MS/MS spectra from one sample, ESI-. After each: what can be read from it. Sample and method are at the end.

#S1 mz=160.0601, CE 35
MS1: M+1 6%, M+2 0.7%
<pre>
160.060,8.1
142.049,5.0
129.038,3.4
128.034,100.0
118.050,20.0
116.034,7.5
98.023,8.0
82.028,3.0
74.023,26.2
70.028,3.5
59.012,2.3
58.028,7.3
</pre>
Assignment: Tentative composition C6H10NO4-. The call may need more than this one scan. Some main peaks are unassigned, so the spectrum may be mixed. Retention 4.6 min.

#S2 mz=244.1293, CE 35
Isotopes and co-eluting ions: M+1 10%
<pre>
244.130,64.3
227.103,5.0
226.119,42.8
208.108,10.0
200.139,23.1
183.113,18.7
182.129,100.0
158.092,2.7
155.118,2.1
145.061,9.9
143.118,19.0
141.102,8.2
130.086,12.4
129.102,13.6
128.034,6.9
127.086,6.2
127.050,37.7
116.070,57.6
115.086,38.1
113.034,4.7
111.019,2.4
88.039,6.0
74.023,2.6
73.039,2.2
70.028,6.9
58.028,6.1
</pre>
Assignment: Losses from the precursor: H2O to 226.119, CO2 to 200.139, C5H7NO3 to 115.086. Fragments with one fitting formula: 145.061 C5H9N2O3-. Retention 4.6 min.

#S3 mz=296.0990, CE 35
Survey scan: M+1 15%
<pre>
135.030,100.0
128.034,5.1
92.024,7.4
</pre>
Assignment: Tentative composition C11H14N5O5-. Estimated probability 0.75. Retention 4.7 min.
Possible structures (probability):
CC(=O)OCC(CO)OCn1cnc2c(=O)[nH]c(N)nc21 as [M-H]-: 0.15
NC1CC(n2cnc3c(=O)[nH]cnc32)OC1CO as [M+HCOO]-: 0.07
something else: 0.78
Peaks:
135.030 = C4H7O5-

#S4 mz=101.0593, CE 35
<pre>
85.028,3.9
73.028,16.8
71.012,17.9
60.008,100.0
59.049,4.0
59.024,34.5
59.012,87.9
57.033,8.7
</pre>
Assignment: Losses from the precursor: C3H6 to 59.012. The spectrum may be mixed. Retention 4.6 min.

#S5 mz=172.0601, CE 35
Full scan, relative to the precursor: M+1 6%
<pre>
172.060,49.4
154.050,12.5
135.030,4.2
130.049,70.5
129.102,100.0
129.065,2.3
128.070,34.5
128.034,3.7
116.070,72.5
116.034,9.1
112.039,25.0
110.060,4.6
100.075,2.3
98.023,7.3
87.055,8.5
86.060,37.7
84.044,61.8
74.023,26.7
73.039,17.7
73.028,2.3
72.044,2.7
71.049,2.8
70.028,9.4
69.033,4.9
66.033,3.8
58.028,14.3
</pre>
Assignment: Losses from the precursor: C2H2O to 130.049, CO2 to 128.070, C2H4O2 to 112.039, C3H2O3 to 86.060. Retention 4.5 min.

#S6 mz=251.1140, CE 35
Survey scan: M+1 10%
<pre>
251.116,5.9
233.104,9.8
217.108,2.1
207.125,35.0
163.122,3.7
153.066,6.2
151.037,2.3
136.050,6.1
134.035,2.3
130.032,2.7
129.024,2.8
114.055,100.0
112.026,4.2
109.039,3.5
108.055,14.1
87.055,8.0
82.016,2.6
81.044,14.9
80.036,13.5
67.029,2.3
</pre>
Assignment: [M-H]- of C11H16N4O3; probably Histidylproline, NC(Cc1c[nH]cn1)C(=O)N1CCCC1C(=O)O or a near isomer. Class: Carboxylic acids and derivatives. Estimated probability 0.76. Retention 4.6 min.
Possible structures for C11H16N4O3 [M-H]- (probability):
Histidylproline, NC(Cc1c[nH]cn1)C(=O)N1CCCC1C(=O)O: 0.47
something else: 0.53
Peaks:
251.116 = precursor
233.104 = C11H13N4O2-
207.125 = C10H15N4O-
153.066 = C7H9N2O2-
80.036 = CH6NO3-

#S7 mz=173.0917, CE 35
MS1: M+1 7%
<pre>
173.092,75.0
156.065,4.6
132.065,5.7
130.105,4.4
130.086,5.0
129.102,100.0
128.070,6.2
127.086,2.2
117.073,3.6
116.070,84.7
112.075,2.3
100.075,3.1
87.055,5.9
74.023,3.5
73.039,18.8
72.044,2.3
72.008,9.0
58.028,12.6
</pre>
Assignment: Tentative composition C7H13N2O3-. The call may need more than this one scan. Retention 4.6 min.

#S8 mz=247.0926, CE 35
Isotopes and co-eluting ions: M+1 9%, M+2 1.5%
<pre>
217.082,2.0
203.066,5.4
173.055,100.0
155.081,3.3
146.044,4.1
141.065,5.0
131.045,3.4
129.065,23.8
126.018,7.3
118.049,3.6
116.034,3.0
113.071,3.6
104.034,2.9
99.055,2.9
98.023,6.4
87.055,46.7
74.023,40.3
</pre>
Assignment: The ion is C9H15N2O6-. Retention 4.6 min.

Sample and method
Species: Saccharomyces cerevisiae
Acquired on: Thermo Q Exactive Orbitrap
Sample: genotype: wild type; material: yeast cells; medium: yeast Synthetic Complete Medium; extract: 80% methanol
Project: A pathogenic role for histone H3 copper reductase activity in a yeast model of Friedreich’s Ataxia
